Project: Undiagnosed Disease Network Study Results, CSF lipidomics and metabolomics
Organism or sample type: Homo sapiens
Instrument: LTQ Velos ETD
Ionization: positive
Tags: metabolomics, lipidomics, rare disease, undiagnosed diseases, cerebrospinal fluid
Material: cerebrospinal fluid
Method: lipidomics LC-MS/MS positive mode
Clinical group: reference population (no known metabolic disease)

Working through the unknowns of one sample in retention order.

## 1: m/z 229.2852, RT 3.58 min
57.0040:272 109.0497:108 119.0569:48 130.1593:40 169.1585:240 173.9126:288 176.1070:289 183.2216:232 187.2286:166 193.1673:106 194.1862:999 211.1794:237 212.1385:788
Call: No confident formula. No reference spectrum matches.

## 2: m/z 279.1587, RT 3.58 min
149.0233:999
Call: C16H23O4+; most likely C16H22O4 as [M+H]+. No structure assigned. Likely class: Benzene and substituted derivatives.
Assigned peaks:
149.0233: C8H5O3+
Structure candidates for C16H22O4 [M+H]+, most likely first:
Octyl hydrogen phthalate, CCCCCCCCOC(=O)c1ccccc1C(=O)O 0.18
Dibutyl phthalate, CCCCOC(=O)c1ccccc1C(=O)OCCCC 0.04
Diisobutyl phthalate, CC(C)COC(=O)c1ccccc1C(=O)OCC(C)C 0.03
not listed 0.75

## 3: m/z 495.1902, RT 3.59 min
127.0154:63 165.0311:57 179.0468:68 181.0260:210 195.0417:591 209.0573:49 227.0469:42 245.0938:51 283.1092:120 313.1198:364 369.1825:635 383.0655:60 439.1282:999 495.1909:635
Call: Neutral losses: C4H8 to 439.1282. Candidate ion formulas, none certain: C21H37O9P2+ 0.36. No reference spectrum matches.
